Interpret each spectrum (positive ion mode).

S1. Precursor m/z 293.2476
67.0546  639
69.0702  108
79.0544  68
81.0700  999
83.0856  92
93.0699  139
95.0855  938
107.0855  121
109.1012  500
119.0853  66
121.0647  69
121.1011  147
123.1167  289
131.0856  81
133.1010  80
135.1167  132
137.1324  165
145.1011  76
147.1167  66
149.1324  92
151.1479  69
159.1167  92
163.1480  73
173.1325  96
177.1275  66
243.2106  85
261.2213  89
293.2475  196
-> Fragment formulas: 95.0855 C7H11+, 81.0700 C6H9+. A weak lead: FA 18:3 methyl ester, C19H32O2, [M+H]+. RT = 439 s

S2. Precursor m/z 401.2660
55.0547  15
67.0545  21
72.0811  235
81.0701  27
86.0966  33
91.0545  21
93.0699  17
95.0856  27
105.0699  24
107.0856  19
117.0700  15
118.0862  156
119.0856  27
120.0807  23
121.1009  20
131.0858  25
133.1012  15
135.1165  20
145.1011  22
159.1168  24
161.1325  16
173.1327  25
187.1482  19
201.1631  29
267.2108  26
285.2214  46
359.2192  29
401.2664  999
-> Precursor loses C3H6 to 359.2192. Low-mass fragments fit 173.1327 C13H17+, 131.0858 C10H11+, 119.0856 C9H11+, 118.0862 C5H12NO2+, 95.0856 C7H11+, 86.0966 C5H12N+, 81.0701 C6H9+, 72.0811 C4H10N+. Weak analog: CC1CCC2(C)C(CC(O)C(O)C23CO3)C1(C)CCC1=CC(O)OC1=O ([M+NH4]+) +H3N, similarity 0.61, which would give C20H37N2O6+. RT = 440 s

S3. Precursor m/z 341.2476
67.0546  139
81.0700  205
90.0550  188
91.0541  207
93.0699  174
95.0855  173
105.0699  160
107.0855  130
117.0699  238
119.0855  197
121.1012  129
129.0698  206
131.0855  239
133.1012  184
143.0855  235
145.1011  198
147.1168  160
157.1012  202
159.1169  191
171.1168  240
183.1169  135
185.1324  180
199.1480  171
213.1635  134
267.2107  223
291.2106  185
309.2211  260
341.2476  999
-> Precursor loses CH4O to 309.2211. Fragment formulas: 309.2211 C22H29O+, 171.1168 C13H15+, 131.0855 C10H11+, 117.0699 C9H9+. A weak lead: FA 22:6;O methyl ester, C23H34O3, [M+H-H2O]+. RT = 441 s

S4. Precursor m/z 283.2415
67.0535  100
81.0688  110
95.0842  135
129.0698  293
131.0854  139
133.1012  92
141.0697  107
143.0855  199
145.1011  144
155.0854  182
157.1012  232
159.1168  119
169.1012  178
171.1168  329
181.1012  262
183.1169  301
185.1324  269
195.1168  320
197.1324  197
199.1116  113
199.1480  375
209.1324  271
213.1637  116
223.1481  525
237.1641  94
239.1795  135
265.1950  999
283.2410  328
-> Low-mass fragments fit 171.1168 C13H15+, 169.1012 C13H13+, 157.1012 C12H13+, 155.0854 C12H11+, 145.1011 C11H13+, 143.0855 C11H11+, 131.0854 C10H11+, 129.0698 C10H9+. RT = 442 s

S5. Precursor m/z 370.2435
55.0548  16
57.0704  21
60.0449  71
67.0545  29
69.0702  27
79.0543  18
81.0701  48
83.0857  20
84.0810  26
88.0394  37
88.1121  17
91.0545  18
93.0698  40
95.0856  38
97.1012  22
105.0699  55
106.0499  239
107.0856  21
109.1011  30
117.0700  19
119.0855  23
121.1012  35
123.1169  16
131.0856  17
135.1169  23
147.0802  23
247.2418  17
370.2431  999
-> Formula candidates: C16H36NO8+ (score 0.85, explains 100%). Under C16H36NO8+: peaks explained: 105.0699 C8H9+, 95.0856 C7H11+, 93.0698 C7H9+, 81.0701 C6H9+. RT = 442 s

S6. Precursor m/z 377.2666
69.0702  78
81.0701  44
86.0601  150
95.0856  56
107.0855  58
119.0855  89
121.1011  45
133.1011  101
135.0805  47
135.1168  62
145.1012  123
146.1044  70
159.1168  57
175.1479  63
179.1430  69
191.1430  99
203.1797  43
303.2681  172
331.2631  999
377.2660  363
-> Low-mass fragments fit 159.1168 C12H15+, 145.1012 C11H13+, 135.1168 C10H15+, 133.1011 C10H13+, 119.0855 C9H11+, 107.0855 C8H11+, 86.0601 C4H8NO+, 69.0702 C5H9+. RT = 442 s

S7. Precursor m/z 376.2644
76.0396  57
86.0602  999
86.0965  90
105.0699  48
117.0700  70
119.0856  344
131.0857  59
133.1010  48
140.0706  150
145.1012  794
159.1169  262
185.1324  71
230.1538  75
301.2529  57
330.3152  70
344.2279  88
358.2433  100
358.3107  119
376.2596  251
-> Assigned ions: 145.1012 C11H13+, 119.0856 C9H11+, 86.0602 C4H8NO+. Ion formula probably C26H34NO+. RT = 444 s

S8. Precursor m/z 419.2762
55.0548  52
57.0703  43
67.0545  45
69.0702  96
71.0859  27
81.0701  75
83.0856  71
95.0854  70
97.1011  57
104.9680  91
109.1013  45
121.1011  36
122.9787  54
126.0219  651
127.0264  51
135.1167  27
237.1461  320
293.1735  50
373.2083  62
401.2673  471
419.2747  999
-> Ion C23H40NaO5+, likely [M+Na]+ of C23H40O5; structure open. A better scan would help confirm this. RT = 448 s

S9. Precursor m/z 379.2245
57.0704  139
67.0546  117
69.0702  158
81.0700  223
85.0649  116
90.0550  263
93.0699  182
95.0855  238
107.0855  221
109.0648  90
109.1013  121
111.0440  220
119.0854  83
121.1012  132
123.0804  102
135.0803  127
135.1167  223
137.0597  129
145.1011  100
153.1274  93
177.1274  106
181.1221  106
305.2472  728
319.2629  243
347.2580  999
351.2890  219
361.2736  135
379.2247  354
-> Low-mass fragments fit 135.1167 C10H15+, 111.0440 C6H7O2+, 107.0855 C8H11+, 95.0855 C7H11+, 93.0699 C7H9+, 90.0550 C3H8NO2+, 81.0700 C6H9+, 69.0702 C5H9+. RT = 448 s

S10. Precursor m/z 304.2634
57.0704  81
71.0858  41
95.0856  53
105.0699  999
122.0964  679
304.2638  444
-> Main product ions: 122.0964 C8H12N+, 105.0699 C8H9+, 95.0856 C7H11+, 57.0704 C4H9+. [M+H]+ of C20H33NO; probably Phenylethylamide 303.3, CCCCCCCCCCCC(=O)NCCc1ccccc1 or a near isomer. RT = 449 s.
Chance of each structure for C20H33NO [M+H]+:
Phenylethylamide 303.3, CCCCCCCCCCCC(=O)NCCc1ccccc1 78%
something else 22%

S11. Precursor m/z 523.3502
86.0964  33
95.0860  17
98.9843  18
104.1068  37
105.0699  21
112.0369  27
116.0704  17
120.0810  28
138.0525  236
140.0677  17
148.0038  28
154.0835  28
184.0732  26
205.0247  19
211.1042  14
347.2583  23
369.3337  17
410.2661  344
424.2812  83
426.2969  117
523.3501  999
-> Low-mass fragments fit 120.0810 C8H10N+, 116.0704 C5H10NO2+, 105.0699 C8H9+, 104.1068 C5H14NO+, 86.0964 C5H12N+. RT = 450 s

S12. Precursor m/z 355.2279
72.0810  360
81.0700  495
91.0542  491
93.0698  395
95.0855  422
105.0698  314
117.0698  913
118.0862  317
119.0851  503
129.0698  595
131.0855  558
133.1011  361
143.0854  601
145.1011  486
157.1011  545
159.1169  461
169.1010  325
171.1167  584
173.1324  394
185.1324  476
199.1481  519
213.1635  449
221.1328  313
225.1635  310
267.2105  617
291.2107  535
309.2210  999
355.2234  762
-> Precursor loses CH2O2 + H2O to 291.2107. Ion formula probably C23H31O3+. A better scan would help confirm this. RT = 451 s

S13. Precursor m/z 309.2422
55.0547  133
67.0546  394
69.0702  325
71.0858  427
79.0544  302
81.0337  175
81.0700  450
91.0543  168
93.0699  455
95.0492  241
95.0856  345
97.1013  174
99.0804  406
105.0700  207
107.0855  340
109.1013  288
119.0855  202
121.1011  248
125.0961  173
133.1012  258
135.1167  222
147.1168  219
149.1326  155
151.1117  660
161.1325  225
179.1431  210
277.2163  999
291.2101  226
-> Precursor loses CH4O to 277.2163. Fragment formulas: 277.2163 C18H29O2+, 151.1117 C10H15O+. Probably FA 18:3;O methyl ester, C19H32O3, as [M+H]+. RT = 454 s

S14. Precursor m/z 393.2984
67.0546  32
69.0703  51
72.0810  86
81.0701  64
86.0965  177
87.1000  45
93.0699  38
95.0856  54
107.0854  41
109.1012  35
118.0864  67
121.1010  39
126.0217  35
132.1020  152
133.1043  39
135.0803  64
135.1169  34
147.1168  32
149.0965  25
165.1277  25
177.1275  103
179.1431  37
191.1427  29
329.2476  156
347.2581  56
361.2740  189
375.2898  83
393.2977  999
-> Low-mass fragments fit 135.0803 C9H11O+, 132.1020 C6H14NO2+, 118.0864 C5H12NO2+, 95.0856 C7H11+, 86.0965 C5H12N+, 81.0701 C6H9+, 72.0810 C4H10N+, 69.0703 C5H9+. Often a marker: 86.0965 (leucine or isoleucine immonium); isomers are possible. RT = 455 s

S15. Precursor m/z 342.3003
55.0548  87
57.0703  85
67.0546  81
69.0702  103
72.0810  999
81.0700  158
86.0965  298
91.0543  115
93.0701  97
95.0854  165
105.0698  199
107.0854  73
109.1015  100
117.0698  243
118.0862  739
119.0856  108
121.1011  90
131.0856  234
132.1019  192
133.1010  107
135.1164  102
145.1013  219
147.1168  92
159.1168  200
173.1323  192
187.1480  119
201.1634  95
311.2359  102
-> Main product ions: 145.1013 C11H13+, 131.0856 C10H11+, 118.0862 C5H12NO2+, 117.0698 C9H9+, 86.0965 C5H12N+, 72.0810 C4H10N+. Ion C20H40NO3+, likely [M+H]+ of C20H39NO3; structure open. Likely class: Carboxylic acids and derivatives. RT = 456 s.
Chance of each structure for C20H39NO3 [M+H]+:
2-(pentadecanoylamino)pentanoic acid, CCCCCCCCCCCCCCC(=O)NC(CCC)C(=O)O 9%
Leu-C14:0, CCCCCCCCCCCCCC(=O)NC(CC(C)C)C(=O)O 4%
something else 87%

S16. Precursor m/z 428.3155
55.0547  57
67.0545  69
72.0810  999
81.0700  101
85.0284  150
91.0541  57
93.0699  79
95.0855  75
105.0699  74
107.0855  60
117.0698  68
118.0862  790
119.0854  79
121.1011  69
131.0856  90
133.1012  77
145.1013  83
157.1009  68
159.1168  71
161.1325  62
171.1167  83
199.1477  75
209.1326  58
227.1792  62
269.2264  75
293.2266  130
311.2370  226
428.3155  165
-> Main product ions: 311.2370 C22H31O+, 118.0862 C5H12NO2+, 72.0810 C4H10N+. A weak lead: FA 22:6 amide of valine, C27H41NO3, [M+H]+. RT = 458 s

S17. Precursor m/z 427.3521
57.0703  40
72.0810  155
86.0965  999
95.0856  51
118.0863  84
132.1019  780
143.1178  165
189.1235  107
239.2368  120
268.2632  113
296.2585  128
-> Fragment formulas: 143.1178 C7H15N2O+, 132.1019 C6H14NO2+, 86.0965 C5H12N+. Ion C24H47N2O4+, likely [M+H]+ of C24H46N2O4; structure open. RT = 461 s

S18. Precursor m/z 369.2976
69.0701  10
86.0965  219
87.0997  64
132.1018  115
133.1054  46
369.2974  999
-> Low-mass fragments fit 132.1018 C6H14NO2+, 86.0965 C5H12N+. Often a marker: 86.0965 (leucine or isoleucine immonium); isomers are possible. RT = 463 s

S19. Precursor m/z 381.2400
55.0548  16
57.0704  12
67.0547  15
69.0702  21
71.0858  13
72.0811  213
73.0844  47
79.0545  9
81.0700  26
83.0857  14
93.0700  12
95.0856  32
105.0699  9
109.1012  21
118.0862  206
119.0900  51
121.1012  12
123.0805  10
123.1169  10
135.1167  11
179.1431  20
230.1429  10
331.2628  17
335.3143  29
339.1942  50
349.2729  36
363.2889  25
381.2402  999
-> Low-mass fragments fit 118.0862 C5H12NO2+, 109.1012 C8H13+, 95.0856 C7H11+, 83.0857 C6H11+, 81.0700 C6H9+, 72.0811 C4H10N+, 69.0702 C5H9+, 67.0547 C5H7+. RT = 464 s

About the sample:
Source given for the study: environmental samples
Mass spectrometer: Q Exactive
Method: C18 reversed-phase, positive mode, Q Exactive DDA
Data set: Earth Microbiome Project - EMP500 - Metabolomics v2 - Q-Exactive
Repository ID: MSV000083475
